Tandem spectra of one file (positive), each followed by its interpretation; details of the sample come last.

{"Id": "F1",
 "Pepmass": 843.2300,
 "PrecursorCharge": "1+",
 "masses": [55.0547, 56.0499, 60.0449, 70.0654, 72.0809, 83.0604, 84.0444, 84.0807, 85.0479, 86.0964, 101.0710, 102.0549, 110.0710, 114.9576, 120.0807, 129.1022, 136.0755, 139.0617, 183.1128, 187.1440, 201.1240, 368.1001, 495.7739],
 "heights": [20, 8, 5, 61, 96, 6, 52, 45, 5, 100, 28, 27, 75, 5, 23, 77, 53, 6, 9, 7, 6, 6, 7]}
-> Low-mass fragments fit 136.0755 C8H10NO+, 129.1022 C6H13N2O+, 120.0807 C8H10N+, 110.0710 C5H8N3+, 102.0549 C4H8NO2+, 101.0710 C4H9N2O+, 86.0964 C5H12N+, 84.0807 C5H10N+, 84.0444 C4H6NO+, 83.0604 C4H7N2+, 72.0809 C4H10N+, 70.0654 C4H8N+, 56.0499 C3H6N+, 55.0547 C4H7+. Commonly read as 136.0755 (tyrosine immonium), 120.0807 (phenylalanine immonium), 110.0710 (histidine immonium), though other structures fit. RT = 3.9 min

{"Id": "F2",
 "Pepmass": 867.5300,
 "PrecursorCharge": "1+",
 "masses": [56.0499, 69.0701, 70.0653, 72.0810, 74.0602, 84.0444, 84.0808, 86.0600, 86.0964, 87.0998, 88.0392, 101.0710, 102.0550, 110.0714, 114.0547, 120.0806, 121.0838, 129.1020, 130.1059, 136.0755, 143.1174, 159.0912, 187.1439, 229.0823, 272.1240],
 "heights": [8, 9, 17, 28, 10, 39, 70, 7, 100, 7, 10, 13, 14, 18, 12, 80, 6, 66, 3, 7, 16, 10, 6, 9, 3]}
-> Low-mass fragments fit 159.0912 C10H11N2+, 136.0755 C8H10NO+, 129.1020 C6H13N2O+, 120.0806 C8H10N+, 114.0547 C5H8NO2+, 102.0550 C4H8NO2+, 101.0710 C4H9N2O+, 88.0392 C3H6NO2+, 86.0964 C5H12N+, 86.0600 C4H8NO+, 84.0808 C5H10N+, 84.0444 C4H6NO+, 74.0602 C3H8NO+, 72.0810 C4H10N+, 70.0653 C4H8N+, 69.0701 C5H9+, 56.0499 C3H6N+. Commonly read as 120.0806 (phenylalanine immonium), 86.0964 (leucine or isoleucine immonium), 84.0808 (lysine or pipecolate immonium), though other structures fit. RT = 4.2 min

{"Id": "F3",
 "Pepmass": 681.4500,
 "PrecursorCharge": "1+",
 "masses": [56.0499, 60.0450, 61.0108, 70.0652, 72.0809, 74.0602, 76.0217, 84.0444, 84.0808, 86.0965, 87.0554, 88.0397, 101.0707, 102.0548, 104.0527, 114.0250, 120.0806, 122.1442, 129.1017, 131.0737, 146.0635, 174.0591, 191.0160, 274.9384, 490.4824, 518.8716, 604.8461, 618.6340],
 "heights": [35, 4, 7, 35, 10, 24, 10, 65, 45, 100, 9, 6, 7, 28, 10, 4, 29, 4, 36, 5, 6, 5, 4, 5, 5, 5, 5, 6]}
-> Low-mass fragments fit 120.0806 C8H10N+, 102.0548 C4H8NO2+, 101.0707 C4H9N2O+, 88.0397 C3H6NO2+, 87.0554 C3H7N2O+, 86.0965 C5H12N+, 84.0808 C5H10N+, 84.0444 C4H6NO+, 74.0602 C3H8NO+, 72.0809 C4H10N+, 70.0652 C4H8N+, 56.0499 C3H6N+. Commonly read as 120.0806 (phenylalanine immonium), 86.0965 (leucine or isoleucine immonium), 84.0808 (lysine or pipecolate immonium), though other structures fit. RT = 4.3 min

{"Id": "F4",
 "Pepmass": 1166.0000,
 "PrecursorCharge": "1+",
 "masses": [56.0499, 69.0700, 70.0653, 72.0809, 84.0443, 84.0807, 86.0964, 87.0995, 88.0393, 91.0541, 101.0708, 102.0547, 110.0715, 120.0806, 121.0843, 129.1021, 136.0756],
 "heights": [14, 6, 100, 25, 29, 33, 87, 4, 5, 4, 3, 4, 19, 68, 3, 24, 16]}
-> Low-mass fragments fit 136.0756 C8H10NO+, 129.1021 C6H13N2O+, 120.0806 C8H10N+, 86.0964 C5H12N+, 84.0807 C5H10N+, 84.0443 C4H6NO+, 72.0809 C4H10N+, 70.0653 C4H8N+, 69.0700 C5H9+, 56.0499 C3H6N+. Commonly read as 136.0756 (tyrosine immonium), 120.0806 (phenylalanine immonium), 86.0964 (leucine or isoleucine immonium), though other structures fit. RT = 4.5 min

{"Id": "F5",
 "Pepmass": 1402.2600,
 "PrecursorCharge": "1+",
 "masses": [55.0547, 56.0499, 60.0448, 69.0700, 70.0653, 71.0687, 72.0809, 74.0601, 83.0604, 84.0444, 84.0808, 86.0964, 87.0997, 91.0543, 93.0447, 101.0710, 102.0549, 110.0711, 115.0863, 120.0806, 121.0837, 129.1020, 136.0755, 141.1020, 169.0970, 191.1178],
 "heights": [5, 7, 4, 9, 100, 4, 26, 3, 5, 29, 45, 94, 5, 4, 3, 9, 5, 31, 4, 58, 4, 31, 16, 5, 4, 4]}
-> Low-mass fragments fit 141.1020 C7H13N2O+, 136.0755 C8H10NO+, 129.1020 C6H13N2O+, 120.0806 C8H10N+, 110.0711 C5H8N3+, 101.0710 C4H9N2O+, 86.0964 C5H12N+, 84.0808 C5H10N+, 84.0444 C4H6NO+, 72.0809 C4H10N+, 70.0653 C4H8N+, 69.0700 C5H9+, 56.0499 C3H6N+. Commonly read as 136.0755 (tyrosine immonium), 120.0806 (phenylalanine immonium), 110.0711 (histidine immonium), though other structures fit. RT = 4.6 min

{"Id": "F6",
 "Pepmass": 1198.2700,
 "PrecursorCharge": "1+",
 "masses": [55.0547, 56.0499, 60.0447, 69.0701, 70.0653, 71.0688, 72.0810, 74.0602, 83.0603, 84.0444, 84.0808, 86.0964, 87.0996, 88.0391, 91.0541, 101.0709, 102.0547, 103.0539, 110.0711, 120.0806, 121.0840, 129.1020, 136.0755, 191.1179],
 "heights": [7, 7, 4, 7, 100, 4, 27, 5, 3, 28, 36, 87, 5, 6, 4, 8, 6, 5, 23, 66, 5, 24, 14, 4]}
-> Low-mass fragments fit 136.0755 C8H10NO+, 129.1020 C6H13N2O+, 120.0806 C8H10N+, 110.0711 C5H8N3+, 102.0547 C4H8NO2+, 101.0709 C4H9N2O+, 88.0391 C3H6NO2+, 86.0964 C5H12N+, 84.0808 C5H10N+, 84.0444 C4H6NO+, 74.0602 C3H8NO+, 72.0810 C4H10N+, 70.0653 C4H8N+, 69.0701 C5H9+, 56.0499 C3H6N+, 55.0547 C4H7+. Commonly read as 120.0806 (phenylalanine immonium), 110.0711 (histidine immonium), 86.0964 (leucine or isoleucine immonium), though other structures fit. RT = 4.6 min

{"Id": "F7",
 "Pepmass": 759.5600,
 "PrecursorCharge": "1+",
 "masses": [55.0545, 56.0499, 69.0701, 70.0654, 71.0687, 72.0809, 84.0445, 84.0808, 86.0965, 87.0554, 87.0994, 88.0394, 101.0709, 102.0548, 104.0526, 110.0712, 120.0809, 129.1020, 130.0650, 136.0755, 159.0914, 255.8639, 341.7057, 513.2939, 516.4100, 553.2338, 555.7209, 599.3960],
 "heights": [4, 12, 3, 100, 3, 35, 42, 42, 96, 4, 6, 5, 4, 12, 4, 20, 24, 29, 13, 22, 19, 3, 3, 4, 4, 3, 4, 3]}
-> Low-mass fragments fit 159.0914 C10H11N2+, 136.0755 C8H10NO+, 130.0650 C9H8N+, 129.1020 C6H13N2O+, 120.0809 C8H10N+, 110.0712 C5H8N3+, 102.0548 C4H8NO2+, 88.0394 C3H6NO2+, 86.0965 C5H12N+, 84.0808 C5H10N+, 84.0445 C4H6NO+, 72.0809 C4H10N+, 70.0654 C4H8N+, 56.0499 C3H6N+. Commonly read as 159.0914 (tryptophan immonium), 136.0755 (tyrosine immonium), 120.0809 (phenylalanine immonium), though other structures fit. RT = 5.1 min

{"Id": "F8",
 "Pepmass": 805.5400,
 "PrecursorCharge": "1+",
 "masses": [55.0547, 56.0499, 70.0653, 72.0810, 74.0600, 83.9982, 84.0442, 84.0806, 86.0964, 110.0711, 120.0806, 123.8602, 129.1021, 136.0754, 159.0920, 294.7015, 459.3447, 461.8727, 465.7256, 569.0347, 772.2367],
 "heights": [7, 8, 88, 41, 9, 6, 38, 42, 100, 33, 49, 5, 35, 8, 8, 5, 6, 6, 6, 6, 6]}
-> Low-mass fragments fit 159.0920 C10H11N2+, 136.0754 C8H10NO+, 129.1021 C6H13N2O+, 120.0806 C8H10N+, 110.0711 C5H8N3+, 86.0964 C5H12N+, 84.0806 C5H10N+, 84.0442 C4H6NO+, 74.0600 C3H8NO+, 72.0810 C4H10N+, 70.0653 C4H8N+, 56.0499 C3H6N+, 55.0547 C4H7+. Commonly read as 120.0806 (phenylalanine immonium), 110.0711 (histidine immonium), 86.0964 (leucine or isoleucine immonium), though other structures fit. RT = 5.2 min

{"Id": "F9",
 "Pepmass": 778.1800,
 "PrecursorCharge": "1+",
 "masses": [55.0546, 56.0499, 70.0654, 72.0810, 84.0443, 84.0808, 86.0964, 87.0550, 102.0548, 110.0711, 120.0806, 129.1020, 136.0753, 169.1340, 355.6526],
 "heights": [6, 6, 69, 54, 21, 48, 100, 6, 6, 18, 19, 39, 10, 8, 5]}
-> Low-mass fragments fit 169.1340 C9H17N2O+, 129.1020 C6H13N2O+, 120.0806 C8H10N+, 110.0711 C5H8N3+, 102.0548 C4H8NO2+, 87.0550 C3H7N2O+, 86.0964 C5H12N+, 84.0808 C5H10N+, 84.0443 C4H6NO+, 72.0810 C4H10N+, 70.0654 C4H8N+, 56.0499 C3H6N+, 55.0546 C4H7+. Commonly read as 120.0806 (phenylalanine immonium), 110.0711 (histidine immonium), 86.0964 (leucine or isoleucine immonium), though other structures fit. RT = 5.4 min

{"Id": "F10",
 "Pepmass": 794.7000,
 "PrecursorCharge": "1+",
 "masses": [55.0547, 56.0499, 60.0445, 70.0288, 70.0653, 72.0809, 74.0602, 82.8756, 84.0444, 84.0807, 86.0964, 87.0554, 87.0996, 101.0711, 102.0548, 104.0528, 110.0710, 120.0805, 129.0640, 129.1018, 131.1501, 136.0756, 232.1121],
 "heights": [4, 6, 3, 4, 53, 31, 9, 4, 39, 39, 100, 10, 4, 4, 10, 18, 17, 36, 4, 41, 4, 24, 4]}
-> Low-mass fragments fit 136.0756 C8H10NO+, 129.1018 C6H13N2O+, 120.0805 C8H10N+, 110.0710 C5H8N3+, 102.0548 C4H8NO2+, 87.0554 C3H7N2O+, 86.0964 C5H12N+, 84.0807 C5H10N+, 84.0444 C4H6NO+, 74.0602 C3H8NO+, 72.0809 C4H10N+, 70.0653 C4H8N+, 56.0499 C3H6N+. Commonly read as 136.0756 (tyrosine immonium), 120.0805 (phenylalanine immonium), 110.0710 (histidine immonium), though other structures fit. RT = 5.7 min

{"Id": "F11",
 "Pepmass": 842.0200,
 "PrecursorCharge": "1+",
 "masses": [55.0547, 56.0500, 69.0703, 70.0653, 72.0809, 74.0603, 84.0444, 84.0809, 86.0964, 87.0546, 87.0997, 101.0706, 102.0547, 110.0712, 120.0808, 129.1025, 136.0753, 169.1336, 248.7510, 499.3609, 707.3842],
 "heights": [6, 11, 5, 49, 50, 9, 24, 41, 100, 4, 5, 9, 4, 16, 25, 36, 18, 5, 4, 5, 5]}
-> Low-mass fragments fit 136.0753 C8H10NO+, 129.1025 C6H13N2O+, 120.0808 C8H10N+, 110.0712 C5H8N3+, 101.0706 C4H9N2O+, 86.0964 C5H12N+, 84.0809 C5H10N+, 84.0444 C4H6NO+, 74.0603 C3H8NO+, 72.0809 C4H10N+, 70.0653 C4H8N+, 69.0703 C5H9+, 56.0500 C3H6N+, 55.0547 C4H7+. Commonly read as 136.0753 (tyrosine immonium), 120.0808 (phenylalanine immonium), 110.0712 (histidine immonium), though other structures fit. RT = 5.9 min

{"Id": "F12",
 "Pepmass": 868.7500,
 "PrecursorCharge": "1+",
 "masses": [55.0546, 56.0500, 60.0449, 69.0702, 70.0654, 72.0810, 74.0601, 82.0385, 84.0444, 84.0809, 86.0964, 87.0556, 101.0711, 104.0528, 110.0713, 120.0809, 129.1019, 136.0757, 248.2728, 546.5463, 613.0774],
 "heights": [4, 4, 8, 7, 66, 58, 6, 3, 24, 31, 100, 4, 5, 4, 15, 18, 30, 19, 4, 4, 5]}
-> Low-mass fragments fit 136.0757 C8H10NO+, 129.1019 C6H13N2O+, 120.0809 C8H10N+, 110.0713 C5H8N3+, 101.0711 C4H9N2O+, 86.0964 C5H12N+, 84.0809 C5H10N+, 84.0444 C4H6NO+, 74.0601 C3H8NO+, 72.0810 C4H10N+, 70.0654 C4H8N+, 69.0702 C5H9+, 60.0449 C2H6NO+. Commonly read as 136.0757 (tyrosine immonium), 120.0809 (phenylalanine immonium), 110.0713 (histidine immonium), though other structures fit. RT = 5.9 min

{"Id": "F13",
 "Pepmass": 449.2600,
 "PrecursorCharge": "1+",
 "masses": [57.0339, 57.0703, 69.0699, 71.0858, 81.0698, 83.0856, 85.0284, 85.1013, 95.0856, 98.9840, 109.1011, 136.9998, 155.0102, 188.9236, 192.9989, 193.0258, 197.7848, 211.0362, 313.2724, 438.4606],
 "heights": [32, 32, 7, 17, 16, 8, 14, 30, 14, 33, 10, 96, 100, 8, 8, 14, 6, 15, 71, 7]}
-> Low-mass fragments fit 109.1011 C8H13+, 95.0856 C7H11+, 85.1013 C6H13+, 85.0284 C4H5O2+, 83.0856 C6H11+, 81.0698 C6H9+, 71.0858 C5H11+, 69.0699 C5H9+, 57.0703 C4H9+, 57.0339 C3H5O+. RT = 6.4 min

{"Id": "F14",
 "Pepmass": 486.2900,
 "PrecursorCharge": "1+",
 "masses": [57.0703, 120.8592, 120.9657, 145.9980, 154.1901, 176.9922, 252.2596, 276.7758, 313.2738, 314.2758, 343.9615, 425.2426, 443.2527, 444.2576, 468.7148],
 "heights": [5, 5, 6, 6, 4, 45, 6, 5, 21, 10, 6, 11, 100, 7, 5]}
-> Ion formula probably C22H46O9P+. The selected precursor is its M+1 isotope peak. RT = 6.5 min

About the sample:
Source: Mus musculus
MS platform: Q Exactive
Preparation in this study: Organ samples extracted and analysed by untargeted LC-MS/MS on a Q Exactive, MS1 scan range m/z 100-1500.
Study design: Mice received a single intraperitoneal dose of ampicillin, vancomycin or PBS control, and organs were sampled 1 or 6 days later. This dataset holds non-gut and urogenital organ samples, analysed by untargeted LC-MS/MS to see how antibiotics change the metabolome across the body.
Material: lung
Sex: female
Study: ABX 3D Mouse Plates 22-28
